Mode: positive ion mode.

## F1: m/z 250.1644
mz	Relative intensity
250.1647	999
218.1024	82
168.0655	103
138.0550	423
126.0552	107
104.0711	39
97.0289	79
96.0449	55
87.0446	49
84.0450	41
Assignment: By mass alone: 104.0711 C4H10NO2+, 87.0446 C4H7O2+. RT 51 s.

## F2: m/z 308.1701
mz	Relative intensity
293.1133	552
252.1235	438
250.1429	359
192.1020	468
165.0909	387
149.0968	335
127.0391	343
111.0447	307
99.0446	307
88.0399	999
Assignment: Ion C13H26NO7+, likely [M+H]+ of C13H25NO7; structure open. A better scan would help confirm this. Estimated probability 0.75. RT 83 s.
Peak formulas, by exact mass: 192.1020: C11H14NO2+; 165.0909: C10H13O2+; 149.0968: C10H13O+; 127.0391: C6H7O3+; 111.0447: C6H7O2+; 99.0446: C5H7O2+; 88.0399: C3H6NO2+

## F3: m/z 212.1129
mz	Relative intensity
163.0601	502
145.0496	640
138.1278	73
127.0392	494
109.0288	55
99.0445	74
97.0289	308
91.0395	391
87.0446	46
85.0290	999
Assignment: Tentatively Methyl beta-galactoside, COC1OC(CO)C(O)C(O)C1O or a related isomer (C7H14O6, [M+NH4]+). Class: Organooxygen compounds. Estimated probability 0.51. RT 42 s.
Possible structures for C7H14O6 [M+NH4]+ (probability): Methyl beta-galactoside, COC1OC(CO)C(O)C(O)C1O 0.51; 1-(5-hydroxy-4-methoxy-1,3-dioxan-2-yl)ethane-1,2-diol, COC1OC(C(O)CO)OCC1O 0.11; not listed 0.38
Peak formulas, by exact mass: 163.0601: C6H11O5+ loss of CH7NO; 145.0496: C6H9O4+ loss of CH9NO2; 127.0392: C6H7O3+ loss of CH11NO3; 109.0288: C6H5O2+; 99.0445: C5H7O2+; 97.0289: C5H5O2+; 91.0395: C3H7O3+; 87.0446: C4H7O2+; 85.0290: C4H5O2+

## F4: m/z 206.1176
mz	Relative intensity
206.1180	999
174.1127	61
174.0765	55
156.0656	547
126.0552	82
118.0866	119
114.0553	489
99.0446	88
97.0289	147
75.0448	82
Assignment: Best ion formula, uncertain: C12H16NO2+. Estimated probability 0.81. RT 63 s.
Peak formulas, by exact mass: 206.1180: precursor; 126.0552: C6H8NO2+ loss of C6H8; 118.0866: C5H12NO2+ loss of C7H4; 114.0553: C5H8NO2+ loss of C7H8; 99.0446: C5H7O2+; 97.0289: C5H5O2+; 75.0448: C3H7O2+

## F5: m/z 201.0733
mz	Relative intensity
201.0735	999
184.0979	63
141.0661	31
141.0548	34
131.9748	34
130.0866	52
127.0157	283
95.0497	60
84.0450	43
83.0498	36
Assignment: Ion C7H14NaO5+, likely [M+Na]+ of C7H14O5; structure open. RT 59 s.

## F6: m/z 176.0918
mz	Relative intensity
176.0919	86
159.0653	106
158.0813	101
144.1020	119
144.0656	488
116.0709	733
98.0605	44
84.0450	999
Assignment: Tentatively dimethyl 2-aminopentanedioate, COC(=O)CCC(N)C(=O)OC (C7H13NO4, [M+H]+). Class: Carboxylic acids and derivatives. Estimated probability 0.70. RT 60 s.
Possible structures for C7H13NO4 [M+H]+ (probability): dimethyl 2-aminopentanedioate, COC(=O)CCC(N)C(=O)OC 0.70; not listed 0.30
Peak formulas, by exact mass: 176.0919: precursor; 159.0653: C7H11O4+ loss of NH3; 158.0813: C7H12NO3+ loss of H2O; 144.0656: C6H10NO3+ loss of CH4O; 116.0709: C5H10NO2+ loss of C2H4O2; 98.0605: C5H8NO+ loss of C2H6O3; 84.0450: C4H6NO+ loss of C3H8O3

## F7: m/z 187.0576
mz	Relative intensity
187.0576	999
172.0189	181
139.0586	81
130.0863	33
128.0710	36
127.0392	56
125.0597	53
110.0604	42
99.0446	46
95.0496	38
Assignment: Ion C6H12NaO5+, likely [M+Na]+ of C6H12O5; structure open. RT 53 s.

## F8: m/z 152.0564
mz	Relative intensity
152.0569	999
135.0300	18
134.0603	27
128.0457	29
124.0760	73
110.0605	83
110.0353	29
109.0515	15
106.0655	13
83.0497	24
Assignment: Composition C5H6N5O+; not identified further. RT 52 s.

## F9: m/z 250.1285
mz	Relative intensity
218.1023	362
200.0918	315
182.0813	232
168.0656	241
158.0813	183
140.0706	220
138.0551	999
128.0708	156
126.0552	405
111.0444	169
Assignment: Tentatively COC1OC(CO)C(OC)C(O)C1NC(C)=O or a related isomer (C10H19NO6, [M+H]+). Class: Organooxygen compounds. Estimated probability 0.50. RT 67 s.
Peak formulas, by exact mass: 218.1023: C9H16NO5+ loss of CH4O; 200.0918: C9H14NO4+ loss of CH6O2; 182.0813: C9H12NO3+ loss of CH8O3; 168.0656: C8H10NO3+ loss of C2H10O3; 158.0813: C7H12NO3+ loss of C3H8O3; 140.0706: C7H10NO2+; 138.0551: C7H8NO2+; 128.0708: C6H10NO2+; 126.0552: C6H8NO2+; 111.0444: C6H7O2+

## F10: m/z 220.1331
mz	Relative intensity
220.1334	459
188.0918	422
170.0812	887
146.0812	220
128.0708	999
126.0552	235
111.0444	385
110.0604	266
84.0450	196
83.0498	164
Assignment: Ion C13H18NO2+, likely [M+H]+ of C13H17NO2; structure open. Estimated probability 0.78. RT 69 s.
Peak formulas, by exact mass: 220.1334: precursor; 128.0708: C6H10NO2+ loss of C7H8; 126.0552: C6H8NO2+ loss of C7H10; 111.0444: C6H7O2+; 110.0604: C6H8NO+; 84.0450: C4H6NO+; 83.0498: C5H7O+

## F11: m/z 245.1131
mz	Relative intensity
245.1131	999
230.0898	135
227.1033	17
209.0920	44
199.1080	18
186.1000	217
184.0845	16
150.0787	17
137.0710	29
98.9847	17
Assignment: Likely Palythine, COC1=C(NCC(=O)O)CC(O)(CO)CC1=N (C10H16N2O5, [M+H]+). Class: Carboxylic acids and derivatives. Estimated probability 0.79. RT 44 s.
Possible structures for C10H16N2O5 [M+H]+ (probability): Palythine, COC1=C(NCC(=O)O)CC(O)(CO)CC1=N 0.79; not listed 0.21
Peak formulas, by exact mass: 245.1131: precursor; 230.0898: C9H14N2O5+•; 227.1033: C10H15N2O4+ loss of H2O; 209.0920: C10H13N2O3+ loss of 2 H2O; 199.1080: C9H15N2O3+ loss of CH2O2; 137.0710: C7H9N2O+

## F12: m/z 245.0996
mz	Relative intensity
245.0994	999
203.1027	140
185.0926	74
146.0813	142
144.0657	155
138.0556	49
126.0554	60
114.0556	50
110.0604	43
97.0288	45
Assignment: Best ion formula, uncertain: C9H18NaO6+. This ion alone may not settle the call. RT 77 s.

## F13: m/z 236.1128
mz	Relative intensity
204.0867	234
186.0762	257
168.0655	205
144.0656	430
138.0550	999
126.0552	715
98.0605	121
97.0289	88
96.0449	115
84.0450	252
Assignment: Likely Methyl 2-acetamido-2-deoxy-glucopyranoside, COC1OC(CO)C(O)C(O)C1NC(C)=O or a close isomer (C9H17NO6, [M+H]+). Class: Organooxygen compounds. Estimated probability 0.78. RT 43 s.
Peak formulas, by exact mass: 204.0867: C8H14NO5+ loss of CH4O; 186.0762: C8H12NO4+ loss of CH6O2; 168.0655: C8H10NO3+ loss of CH8O3; 144.0656: C6H10NO3+ loss of C3H8O3; 138.0550: C7H8NO2+ loss of C2H10O4; 126.0552: C6H8NO2+; 98.0605: C5H8NO+; 97.0289: C5H5O2+; 96.0449: C5H6NO+; 84.0450: C4H6NO+

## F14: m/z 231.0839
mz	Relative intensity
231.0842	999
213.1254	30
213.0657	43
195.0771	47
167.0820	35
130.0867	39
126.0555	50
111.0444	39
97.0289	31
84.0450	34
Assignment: By mass alone: 167.0820 C8H11N2O2+, 126.0555 C6H8NO2+, 84.0450 C4H6NO+. Possible markers: 84.0450 (glutamate or glutamine fragment). RT 62 s.

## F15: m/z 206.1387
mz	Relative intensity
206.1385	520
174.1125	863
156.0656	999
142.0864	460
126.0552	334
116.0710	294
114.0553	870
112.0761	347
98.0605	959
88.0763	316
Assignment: Composition C9H20NO4+; not identified further. Estimated probability 0.91. RT 54 s.
Peak formulas, by exact mass: 206.1385: precursor; 174.1125: C8H16NO3+ loss of CH4O; 142.0864: C7H12NO2+ loss of C2H8O2; 126.0552: C6H8NO2+ loss of C3H12O2; 116.0710: C5H10NO2+ loss of C4H10O2; 112.0761: C6H10NO+ loss of C3H10O3; 98.0605: C5H8NO+; 88.0763: C4H10NO+

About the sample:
Source given for the study: environmental samples
MS platform: Q Exactive
Preparation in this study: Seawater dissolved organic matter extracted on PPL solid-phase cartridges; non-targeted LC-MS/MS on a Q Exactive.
Extract: PPL solid-phase extraction
Material: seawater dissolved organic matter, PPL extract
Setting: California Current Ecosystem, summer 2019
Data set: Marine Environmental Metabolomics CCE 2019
